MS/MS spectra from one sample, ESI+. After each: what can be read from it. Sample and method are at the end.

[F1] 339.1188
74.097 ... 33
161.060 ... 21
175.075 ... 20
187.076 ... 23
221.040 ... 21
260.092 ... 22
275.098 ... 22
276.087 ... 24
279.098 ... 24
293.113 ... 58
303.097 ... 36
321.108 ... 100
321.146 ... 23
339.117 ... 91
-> Tentative composition C15H19N2O7+. Confidence 0.88. Retention 1.3 min.
Peak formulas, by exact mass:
- 339.117 C15H19N2O7+ (precursor)
- 293.113 C14H17N2O5+
- 279.098 C13H15N2O5+
- 276.087 C14H14NO5+
- 260.092 C14H14NO4+
- 187.076 C12H11O2+
- 161.060 C10H9O2+
- 74.097 C4H12N+

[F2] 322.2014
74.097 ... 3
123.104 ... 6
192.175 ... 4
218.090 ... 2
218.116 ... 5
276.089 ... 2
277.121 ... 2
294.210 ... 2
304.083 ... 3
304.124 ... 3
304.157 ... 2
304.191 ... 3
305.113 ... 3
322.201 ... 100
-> Tentative composition C18H28NO4+. Retention 1.4 min.

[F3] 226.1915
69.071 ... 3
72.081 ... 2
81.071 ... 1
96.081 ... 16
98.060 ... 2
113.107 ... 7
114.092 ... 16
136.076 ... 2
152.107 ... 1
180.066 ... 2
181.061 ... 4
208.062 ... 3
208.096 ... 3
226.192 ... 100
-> Likely formula C12H23N3O ([M+H]+, ion C12H24N3O+). This scan alone may not settle the call. Confidence 0.71. Retention 1.4 min.
Peak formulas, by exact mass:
- 226.192 C12H24N3O+ (precursor)
- 152.107 C9H14NO+
- 114.092 C6H12NO+
- 113.107 C6H13N2+
- 98.060 C5H8NO+
- 96.081 C6H10N+
- 81.071 C6H9+
- 72.081 C4H10N+
- 69.071 C5H9+

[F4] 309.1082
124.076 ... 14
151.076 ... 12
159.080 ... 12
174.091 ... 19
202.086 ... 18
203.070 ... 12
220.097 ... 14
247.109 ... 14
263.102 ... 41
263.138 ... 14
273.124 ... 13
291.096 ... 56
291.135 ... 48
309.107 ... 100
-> Tentative composition C14H17N2O6+. This scan alone may not settle the call. Retention 1.4 min.

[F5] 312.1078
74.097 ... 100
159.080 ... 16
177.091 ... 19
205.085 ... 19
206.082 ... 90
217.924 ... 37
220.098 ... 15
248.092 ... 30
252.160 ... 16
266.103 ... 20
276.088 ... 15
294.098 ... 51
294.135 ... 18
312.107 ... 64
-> Likely formula C14H17NO7 ([M+H]+, ion C14H18NO7+). Confidence 0.78. Retention 1.4 min.
Peak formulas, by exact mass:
- 312.107 C14H18NO7+ (precursor)
- 294.098 C14H16NO6+
- 276.088 C14H14NO5+
- 266.103 C13H16NO5+
- 248.092 C13H14NO4+
- 220.098 C12H14NO3+
- 206.082 C11H12NO3+
- 177.091 C11H13O2+
- 74.097 C4H12N+

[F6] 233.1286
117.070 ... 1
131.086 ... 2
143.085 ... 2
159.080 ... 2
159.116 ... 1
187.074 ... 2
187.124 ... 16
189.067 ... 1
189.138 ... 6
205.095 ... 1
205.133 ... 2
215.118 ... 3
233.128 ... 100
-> Likely formula C13H16N2O2 ([M+H]+, ion C13H17N2O2+). Confidence 0.74. Retention 1.4 min.
Peak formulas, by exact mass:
- 233.128 C13H17N2O2+ (precursor)
- 215.118 C13H15N2O+
- 205.133 C12H17N2O+
- 189.138 C12H17N2+
- 189.067 C10H9N2O2+
- 187.124 C12H15N2+
- 143.085 C11H11+
- 131.086 C10H11+
- 117.070 C9H9+

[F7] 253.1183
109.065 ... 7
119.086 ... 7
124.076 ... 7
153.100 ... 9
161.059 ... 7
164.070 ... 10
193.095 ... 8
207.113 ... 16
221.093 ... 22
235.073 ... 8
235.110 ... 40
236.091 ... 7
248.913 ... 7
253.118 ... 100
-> Tentative composition C12H17N2O4+. Retention 1.4 min.

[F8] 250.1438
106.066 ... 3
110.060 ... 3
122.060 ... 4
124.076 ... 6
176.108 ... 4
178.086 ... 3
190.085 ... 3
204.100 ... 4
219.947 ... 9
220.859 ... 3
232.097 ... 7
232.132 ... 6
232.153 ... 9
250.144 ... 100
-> Tentative composition C14H20NO3+. Retention 1.4 min.

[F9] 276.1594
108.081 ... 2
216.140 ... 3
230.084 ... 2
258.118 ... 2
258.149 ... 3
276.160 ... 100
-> Likely formula C16H21NO3 ([M+H]+, ion C16H22NO3+). Retention 1.5 min.

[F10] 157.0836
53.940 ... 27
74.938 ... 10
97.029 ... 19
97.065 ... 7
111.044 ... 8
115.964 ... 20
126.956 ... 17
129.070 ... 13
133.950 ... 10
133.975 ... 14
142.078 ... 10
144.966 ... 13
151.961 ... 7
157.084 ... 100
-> Fragments with one fitting formula: 111.044 C6H7O2+, 97.029 C5H5O2+. Retention 1.5 min.

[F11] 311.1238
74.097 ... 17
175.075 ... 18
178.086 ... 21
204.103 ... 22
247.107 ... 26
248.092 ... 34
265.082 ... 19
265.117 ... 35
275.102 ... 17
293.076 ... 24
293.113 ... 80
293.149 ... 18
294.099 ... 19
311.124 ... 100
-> Likely formula C14H18N2O6 ([M+H]+, ion C14H19N2O6+). Confidence 0.82. Retention 1.5 min.
Peak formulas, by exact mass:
- 311.124 C14H19N2O6+ (precursor)
- 293.113 C14H17N2O5+
- 265.082 C12H13N2O5+
- 248.092 C13H14NO4+
- 204.103 C12H14NO2+
- 178.086 C10H12NO2+
- 175.075 C11H11O2+
- 74.097 C4H12N+
Ranked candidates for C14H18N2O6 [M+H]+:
- NC(=O)CCC(NC(Cc1ccc(O)cc1)C(=O)O)C(=O)O, p=0.32
- Glutamyltyrosine, NC(CCC(=O)NC(Cc1ccc(O)cc1)C(=O)O)C(=O)O, p=0.05
- NC(Cc1ccc(O)cc1C(=O)C(N)CCC(=O)O)C(=O)O, p=0.04
- not listed, p=0.59

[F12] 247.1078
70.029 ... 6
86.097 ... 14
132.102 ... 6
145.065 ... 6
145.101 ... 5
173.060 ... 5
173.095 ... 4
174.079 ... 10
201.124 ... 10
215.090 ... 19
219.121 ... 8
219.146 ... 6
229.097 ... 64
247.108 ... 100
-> Likely formula C13H14N2O3 ([M+H]+, ion C13H15N2O3+). Confidence 0.81. Retention 1.5 min.
Peak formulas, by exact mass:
- 247.108 C13H15N2O3+ (precursor)
- 229.097 C13H13N2O2+
- 174.079 C10H10N2O+•
- 173.060 C11H9O2+
- 145.101 C11H13+
- 145.065 C10H9O+
- 70.029 C3H4NO+

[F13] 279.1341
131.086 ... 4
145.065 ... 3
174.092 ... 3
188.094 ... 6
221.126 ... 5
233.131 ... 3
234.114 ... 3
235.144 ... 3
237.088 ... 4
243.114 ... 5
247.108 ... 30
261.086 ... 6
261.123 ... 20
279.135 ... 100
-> Tentative composition C14H19N2O4+. Confidence 0.76. Retention 1.5 min.
Peak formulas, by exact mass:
- 279.135 C14H19N2O4+ (precursor)
- 247.108 C13H15N2O3+
- 243.114 C14H15N2O2+
- 237.088 C11H13N2O4+
- 235.144 C13H19N2O2+
- 234.114 C13H16NO3+
- 188.094 C11H12N2O+•
- 174.092 C11H12NO+
- 145.065 C10H9O+
- 131.086 C10H11+

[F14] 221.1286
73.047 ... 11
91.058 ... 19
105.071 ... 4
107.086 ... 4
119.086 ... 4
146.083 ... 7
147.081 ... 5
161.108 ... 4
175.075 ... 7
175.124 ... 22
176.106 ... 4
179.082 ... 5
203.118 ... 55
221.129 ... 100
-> Likely formula C12H16N2O2 ([M+H]+, ion C12H17N2O2+). Confidence 0.83. Retention 1.5 min.
Peak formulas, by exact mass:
- 221.129 C12H17N2O2+ (precursor)
- 203.118 C12H15N2O+
- 179.082 C9H11N2O2+
- 175.124 C11H15N2+
- 175.075 C11H11O2+
- 161.108 C10H13N2+
- 147.081 C10H11O+
- 146.083 C9H10N2+•
- 119.086 C9H11+
- 107.086 C8H11+
- 105.071 C8H9+

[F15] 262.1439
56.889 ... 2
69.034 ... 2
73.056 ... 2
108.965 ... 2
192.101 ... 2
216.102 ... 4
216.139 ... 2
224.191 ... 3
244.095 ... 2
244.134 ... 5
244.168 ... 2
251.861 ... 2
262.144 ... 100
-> Likely formula C15H19NO3 ([M+H]+, ion C15H20NO3+). Retention 1.5 min.

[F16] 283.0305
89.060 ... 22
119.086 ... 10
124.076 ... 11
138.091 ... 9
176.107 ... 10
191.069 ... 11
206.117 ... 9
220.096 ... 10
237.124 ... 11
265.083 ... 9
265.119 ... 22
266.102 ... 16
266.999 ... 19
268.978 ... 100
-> Unknown. Retention 1.5 min.

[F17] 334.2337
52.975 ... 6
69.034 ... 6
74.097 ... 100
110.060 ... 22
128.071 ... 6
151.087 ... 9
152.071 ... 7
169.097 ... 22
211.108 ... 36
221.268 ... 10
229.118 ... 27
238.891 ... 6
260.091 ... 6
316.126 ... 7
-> Fragments with one fitting formula: 128.071 C6H10NO2+, 110.060 C6H8NO+, 74.097 C4H12N+, 69.034 C4H5O+. Tentative formulas, best first: C15H32N3O5+, score 0.50. Retention 1.6 min.

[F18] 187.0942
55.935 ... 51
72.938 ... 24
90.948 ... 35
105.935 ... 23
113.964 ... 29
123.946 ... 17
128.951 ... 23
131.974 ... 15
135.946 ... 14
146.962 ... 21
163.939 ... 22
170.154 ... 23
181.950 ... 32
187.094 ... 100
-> No confident match or formula. Retention 1.6 min.

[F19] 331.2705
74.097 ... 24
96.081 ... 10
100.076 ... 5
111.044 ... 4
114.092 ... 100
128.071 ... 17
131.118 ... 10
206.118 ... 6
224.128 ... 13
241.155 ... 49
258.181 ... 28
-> Tentative composition C16H35N4O3+. This ion alone may not settle the call. Confidence 0.76. Retention 1.6 min.
Peak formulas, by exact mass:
- 258.181 C12H24N3O3+
- 131.118 C6H15N2O+
- 128.071 C6H10NO2+
- 114.092 C6H12NO+
- 111.044 C6H7O2+
- 100.076 C5H10NO+
- 96.081 C6H10N+
- 74.097 C4H12N+

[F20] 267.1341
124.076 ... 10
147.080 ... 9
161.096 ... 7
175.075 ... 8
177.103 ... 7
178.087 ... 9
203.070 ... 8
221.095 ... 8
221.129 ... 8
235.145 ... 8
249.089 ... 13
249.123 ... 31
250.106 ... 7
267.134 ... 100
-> Likely formula C13H18N2O4 ([M+H]+, ion C13H19N2O4+). Confidence 0.81. Retention 1.6 min.
Peak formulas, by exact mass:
- 267.134 C13H19N2O4+ (precursor)
- 249.123 C13H17N2O3+
- 221.129 C12H17N2O2+
- 203.070 C12H11O3+
- 178.087 C10H12NO2+
- 177.103 C10H13N2O+
- 161.096 C11H13O+
- 147.080 C10H11O+
- 124.076 C7H10NO+
Ranked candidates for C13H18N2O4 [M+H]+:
- COc1cc(OC)nc(C2CCCCC2C(=O)O)n1, p=0.20
- not listed, p=0.80

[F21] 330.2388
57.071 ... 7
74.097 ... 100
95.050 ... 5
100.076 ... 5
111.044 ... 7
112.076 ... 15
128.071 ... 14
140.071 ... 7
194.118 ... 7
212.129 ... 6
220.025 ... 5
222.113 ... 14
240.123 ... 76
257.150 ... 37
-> Composition C16H32N3O4+; not identified further. This scan alone may not settle the call. Confidence 0.92. Retention 1.6 min.
Peak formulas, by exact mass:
- 257.150 C12H21N2O4+
- 212.129 C11H18NO3+
- 140.071 C7H10NO2+
- 128.071 C6H10NO2+
- 112.076 C6H10NO+
- 111.044 C6H7O2+
- 100.076 C5H10NO+
- 95.050 C6H7O+
- 74.097 C4H12N+
- 57.071 C4H9+

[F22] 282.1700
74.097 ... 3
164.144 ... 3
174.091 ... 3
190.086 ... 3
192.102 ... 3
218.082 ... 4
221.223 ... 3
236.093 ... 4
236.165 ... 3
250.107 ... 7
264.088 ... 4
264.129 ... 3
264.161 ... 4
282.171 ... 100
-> Tentative composition C15H24NO4+. Retention 1.7 min.

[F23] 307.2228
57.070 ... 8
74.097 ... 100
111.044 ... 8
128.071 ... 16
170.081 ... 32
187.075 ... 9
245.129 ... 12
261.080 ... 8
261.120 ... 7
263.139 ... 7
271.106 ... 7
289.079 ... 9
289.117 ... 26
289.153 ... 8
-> Fragments with one fitting formula: 74.097 C4H12N+, 57.070 C4H9+. Retention 1.7 min.

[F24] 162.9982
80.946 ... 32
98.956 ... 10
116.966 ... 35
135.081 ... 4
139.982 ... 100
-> Reads as inorganic or metal-containing ion. Confidence 0.80. Retention 1.7 min.

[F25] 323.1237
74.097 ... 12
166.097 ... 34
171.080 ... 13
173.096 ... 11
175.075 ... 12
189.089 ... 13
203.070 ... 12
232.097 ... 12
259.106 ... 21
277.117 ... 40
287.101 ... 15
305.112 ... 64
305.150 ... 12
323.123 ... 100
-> Composition C15H19N2O6+; not identified further. This scan alone may not settle the call. Retention 1.7 min.

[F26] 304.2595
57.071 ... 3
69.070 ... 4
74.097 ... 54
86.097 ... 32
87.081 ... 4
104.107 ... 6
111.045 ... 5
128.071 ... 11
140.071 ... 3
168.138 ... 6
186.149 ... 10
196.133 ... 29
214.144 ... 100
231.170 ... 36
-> Tentative composition C15H34N3O3+. This ion alone may not settle the call. Confidence 0.76. Retention 1.7 min.
Peak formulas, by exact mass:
- 231.170 C11H23N2O3+
- 186.149 C10H20NO2+
- 128.071 C6H10NO2+
- 111.045 C6H7O2+
- 104.107 C5H14NO+
- 87.081 C5H11O+
- 86.097 C5H12N+
- 74.097 C4H12N+

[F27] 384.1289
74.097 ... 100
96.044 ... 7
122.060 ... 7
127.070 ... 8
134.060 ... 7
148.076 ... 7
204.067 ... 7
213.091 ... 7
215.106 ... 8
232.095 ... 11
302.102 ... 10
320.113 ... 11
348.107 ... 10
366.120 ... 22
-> Likely formula C17H21NO9 ([M+H]+, ion C17H22NO9+). This scan alone may not settle the call. Confidence 0.78. Retention 1.7 min.
Peak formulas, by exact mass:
- 366.120 C17H20NO8+
- 320.113 C16H18NO6+
- 302.102 C16H16NO5+
- 213.091 C14H13O2+
- 204.067 C11H10NO3+
- 148.076 C9H10NO+
- 134.060 C8H8NO+
- 122.060 C7H8NO+
- 96.044 C5H6NO+
- 74.097 C4H12N+

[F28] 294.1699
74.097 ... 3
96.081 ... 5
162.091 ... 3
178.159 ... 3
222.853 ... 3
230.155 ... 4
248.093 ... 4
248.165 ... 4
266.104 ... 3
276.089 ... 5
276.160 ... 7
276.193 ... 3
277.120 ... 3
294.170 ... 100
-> Composition C16H24NO4+; not identified further. Retention 1.7 min.

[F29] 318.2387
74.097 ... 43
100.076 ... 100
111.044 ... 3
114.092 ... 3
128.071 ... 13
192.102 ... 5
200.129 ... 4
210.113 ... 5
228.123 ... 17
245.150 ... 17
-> Likely formula C15H28N2O4 ([M+NH4]+, ion C15H32N3O4+). This scan alone may not settle the call. Confidence 0.81. Retention 1.7 min.
Peak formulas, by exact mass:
- 245.150 C11H21N2O4+
- 128.071 C6H10NO2+
- 100.076 C5H10NO+
- 74.097 C4H12N+

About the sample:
Source given for the study: environmental samples
MS platform: Q Exactive HF
Preparation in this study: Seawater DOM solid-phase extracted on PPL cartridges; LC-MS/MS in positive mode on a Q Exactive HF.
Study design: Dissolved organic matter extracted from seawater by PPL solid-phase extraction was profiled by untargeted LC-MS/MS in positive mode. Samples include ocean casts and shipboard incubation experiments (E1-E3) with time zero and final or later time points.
This injection: setting: incubation experiment E1; method: LC-MS/MS positive mode, Q Exactive HF; extract: PPL solid-phase extraction; material: seawater dissolved organic matter
Data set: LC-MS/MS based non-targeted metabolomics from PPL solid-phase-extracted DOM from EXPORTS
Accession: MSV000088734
